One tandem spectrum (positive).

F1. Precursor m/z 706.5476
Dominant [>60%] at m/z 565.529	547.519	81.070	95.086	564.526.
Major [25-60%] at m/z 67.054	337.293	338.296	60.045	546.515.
Losses from the precursor: C2H8NO4P to 565.529. Small ions: 95.086 C7H11+, 81.070 C6H9+, 67.054 C5H7+, 60.045 C2H6NO+. Formula candidates: C37H77N3O7P+ (score 0.12, explains 83%). RT = 18.1 min

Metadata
Species: Bacteroides thetaiotaomicron
Genotype: wild type
Method: positive mode, targeted PRM
Strain: VPI-5482
Project: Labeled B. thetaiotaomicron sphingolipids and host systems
